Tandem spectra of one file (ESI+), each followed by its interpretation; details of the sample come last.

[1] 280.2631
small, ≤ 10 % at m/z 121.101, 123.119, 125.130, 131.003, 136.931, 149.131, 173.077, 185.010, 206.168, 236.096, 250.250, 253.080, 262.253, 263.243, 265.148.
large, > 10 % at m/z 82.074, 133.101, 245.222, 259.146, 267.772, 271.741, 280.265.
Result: Neutral losses: H2O to 262.253. Main product ions: 149.131 C11H17+, 133.101 C10H13+, 121.101 C9H13+. Likely formula C18H33NO ([M+H]+, ion C18H34NO+). Observed at 306 s.

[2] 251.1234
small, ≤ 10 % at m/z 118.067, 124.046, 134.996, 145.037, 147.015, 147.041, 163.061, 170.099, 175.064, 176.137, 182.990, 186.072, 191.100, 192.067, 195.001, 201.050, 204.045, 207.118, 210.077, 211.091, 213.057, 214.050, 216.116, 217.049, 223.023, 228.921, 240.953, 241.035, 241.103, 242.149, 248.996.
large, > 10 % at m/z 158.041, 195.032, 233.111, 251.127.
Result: Best ion formula, uncertain: C12H20NaO4+. A better scan would help confirm this. Observed at 137 s.

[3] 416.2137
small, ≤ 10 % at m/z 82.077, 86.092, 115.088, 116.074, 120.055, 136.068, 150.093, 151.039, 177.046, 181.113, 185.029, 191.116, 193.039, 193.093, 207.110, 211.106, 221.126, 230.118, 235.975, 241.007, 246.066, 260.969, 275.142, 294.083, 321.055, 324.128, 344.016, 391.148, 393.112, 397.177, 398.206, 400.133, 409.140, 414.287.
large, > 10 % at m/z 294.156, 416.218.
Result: Ranked ion formulas (unconfirmed): C22H30N3O5+ (score 0.10, explains 47%). Observed at 174 s.

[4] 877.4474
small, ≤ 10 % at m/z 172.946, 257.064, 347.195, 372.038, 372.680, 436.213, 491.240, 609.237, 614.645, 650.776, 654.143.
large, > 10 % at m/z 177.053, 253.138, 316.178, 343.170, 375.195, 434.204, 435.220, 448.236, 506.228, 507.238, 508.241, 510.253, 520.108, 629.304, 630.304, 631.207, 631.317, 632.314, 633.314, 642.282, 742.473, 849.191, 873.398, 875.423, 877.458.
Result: Best ion formula, uncertain: C44H70NaO16+. A better scan would help confirm this. Observed at 252 s.

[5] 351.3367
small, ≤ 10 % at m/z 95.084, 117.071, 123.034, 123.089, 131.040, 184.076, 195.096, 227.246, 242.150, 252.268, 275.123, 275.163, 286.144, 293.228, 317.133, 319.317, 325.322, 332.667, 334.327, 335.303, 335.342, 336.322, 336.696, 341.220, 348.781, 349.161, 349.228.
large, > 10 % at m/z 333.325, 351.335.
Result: Best ion formula, uncertain: C22H43N2O+. A better scan would help confirm this. Observed at 371 s.

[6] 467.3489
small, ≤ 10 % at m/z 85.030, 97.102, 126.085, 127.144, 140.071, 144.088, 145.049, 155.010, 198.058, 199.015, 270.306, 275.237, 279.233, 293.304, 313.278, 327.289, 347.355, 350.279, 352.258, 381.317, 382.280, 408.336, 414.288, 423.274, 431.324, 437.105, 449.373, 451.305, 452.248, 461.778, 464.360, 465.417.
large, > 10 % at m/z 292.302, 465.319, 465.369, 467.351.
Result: Best ion formula, uncertain: C29H48NaO3+. Another ion of the same compound would help confirm this. Observed at 396 s.

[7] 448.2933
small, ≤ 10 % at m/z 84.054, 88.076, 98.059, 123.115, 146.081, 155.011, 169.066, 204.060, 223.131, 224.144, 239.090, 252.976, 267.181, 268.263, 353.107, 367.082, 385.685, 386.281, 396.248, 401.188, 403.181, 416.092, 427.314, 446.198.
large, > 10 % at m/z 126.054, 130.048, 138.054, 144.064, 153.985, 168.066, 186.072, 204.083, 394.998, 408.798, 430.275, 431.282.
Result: Low-mass fragments fit 146.081 C6H12NO3+, 88.076 C4H10NO+. Observed at 298 s.

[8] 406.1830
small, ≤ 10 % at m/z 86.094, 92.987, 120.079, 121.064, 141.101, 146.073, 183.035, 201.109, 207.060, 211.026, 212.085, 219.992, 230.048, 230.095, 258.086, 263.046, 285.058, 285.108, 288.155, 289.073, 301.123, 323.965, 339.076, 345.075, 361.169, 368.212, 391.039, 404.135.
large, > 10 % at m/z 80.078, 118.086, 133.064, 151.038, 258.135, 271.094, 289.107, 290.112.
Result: Assigned ions: 289.107 C16H17O5+, 151.038 C8H7O3+. Best ion formula, uncertain: C21H28NO7+. Observed at 161 s.

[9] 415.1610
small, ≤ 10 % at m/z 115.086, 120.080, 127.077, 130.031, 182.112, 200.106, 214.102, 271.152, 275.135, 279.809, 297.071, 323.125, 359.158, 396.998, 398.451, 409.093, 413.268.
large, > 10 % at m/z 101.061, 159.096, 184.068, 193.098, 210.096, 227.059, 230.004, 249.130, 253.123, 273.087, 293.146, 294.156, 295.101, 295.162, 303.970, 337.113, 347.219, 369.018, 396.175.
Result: Low-mass fragments fit 115.086 C5H11N2O+, 101.061 C5H9O2+. Observed at 178 s.

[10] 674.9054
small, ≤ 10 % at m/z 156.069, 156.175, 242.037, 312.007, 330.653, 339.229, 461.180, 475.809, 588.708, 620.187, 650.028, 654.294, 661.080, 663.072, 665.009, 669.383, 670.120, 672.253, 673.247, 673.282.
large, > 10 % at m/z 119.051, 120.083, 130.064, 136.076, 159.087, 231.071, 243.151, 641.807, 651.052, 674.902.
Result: Low-mass fragments fit 156.175 C10H22N+, 136.076 C8H10NO+. Possible markers: 136.076 (tyrosine immonium). Observed at 197 s.

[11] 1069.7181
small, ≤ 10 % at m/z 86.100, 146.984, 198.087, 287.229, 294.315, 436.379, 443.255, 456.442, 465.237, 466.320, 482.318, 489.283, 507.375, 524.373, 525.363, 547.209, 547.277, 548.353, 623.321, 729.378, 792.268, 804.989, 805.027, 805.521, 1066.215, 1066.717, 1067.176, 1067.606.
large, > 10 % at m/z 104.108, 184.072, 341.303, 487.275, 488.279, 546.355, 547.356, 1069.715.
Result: Peaks explained: 456.442 C28H58NO3+, 294.315 C20H40N+. The ion is C52H108N2NaO14P2+. Observed at 415 s.

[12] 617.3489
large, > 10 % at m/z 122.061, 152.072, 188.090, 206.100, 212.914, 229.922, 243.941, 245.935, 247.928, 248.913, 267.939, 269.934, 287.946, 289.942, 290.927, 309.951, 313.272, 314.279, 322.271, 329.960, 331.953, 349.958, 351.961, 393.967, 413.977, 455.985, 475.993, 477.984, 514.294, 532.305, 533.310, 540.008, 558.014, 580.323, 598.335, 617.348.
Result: Best ion formula, uncertain: C27H55NO12P+. The selected precursor is its M+1 isotope peak. Observed at 338 s.

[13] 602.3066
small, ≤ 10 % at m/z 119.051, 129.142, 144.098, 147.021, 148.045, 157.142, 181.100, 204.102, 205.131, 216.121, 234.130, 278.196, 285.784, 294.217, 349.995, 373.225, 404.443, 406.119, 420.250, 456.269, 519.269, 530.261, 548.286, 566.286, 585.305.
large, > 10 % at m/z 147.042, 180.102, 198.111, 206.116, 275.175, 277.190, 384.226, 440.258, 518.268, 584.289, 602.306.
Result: Neutral losses: 2 H2O to 566.286, C6H10O5 to 440.258. Observed at 158 s.

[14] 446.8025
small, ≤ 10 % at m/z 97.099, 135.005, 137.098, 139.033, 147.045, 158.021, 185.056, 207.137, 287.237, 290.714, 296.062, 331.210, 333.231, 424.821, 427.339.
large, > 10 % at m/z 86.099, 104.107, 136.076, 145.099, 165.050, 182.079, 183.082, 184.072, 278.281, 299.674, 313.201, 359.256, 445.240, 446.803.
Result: Low-mass fragments fit 136.076 C8H10NO+, 104.107 C5H14NO+. Possible markers: 136.076 (tyrosine immonium), 104.107 (choline). Observed at 416 s.

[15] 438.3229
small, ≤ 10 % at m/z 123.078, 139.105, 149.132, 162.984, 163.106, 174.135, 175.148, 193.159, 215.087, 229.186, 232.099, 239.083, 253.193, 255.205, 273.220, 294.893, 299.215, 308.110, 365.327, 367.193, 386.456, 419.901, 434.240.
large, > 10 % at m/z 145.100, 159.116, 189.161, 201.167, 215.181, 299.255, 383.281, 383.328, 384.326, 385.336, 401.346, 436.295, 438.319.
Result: Best ion formula, uncertain: C25H44NO5+. A better scan would help confirm this. Observed at 319 s.

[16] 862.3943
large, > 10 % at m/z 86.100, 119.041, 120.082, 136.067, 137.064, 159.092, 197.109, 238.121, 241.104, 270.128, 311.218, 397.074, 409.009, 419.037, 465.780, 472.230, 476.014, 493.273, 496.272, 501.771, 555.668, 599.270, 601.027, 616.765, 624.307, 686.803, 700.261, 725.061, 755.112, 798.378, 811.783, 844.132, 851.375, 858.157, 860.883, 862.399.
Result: Neutral losses: CH2O2 + H2O to 798.378. Low-mass fragments fit 120.082 C8H10N+. Possible markers: 120.082 (phenylalanine immonium). Observed at 193 s.

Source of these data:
Organism: Homo sapiens
Acquired on: impact
Method: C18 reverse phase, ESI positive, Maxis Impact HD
Material: feces
Clinical group: healthy
Extract: ethanol-water (9:1)
Time: day 12
Dataset: Malawi Legume Study
Tags: Stool, metabolomics
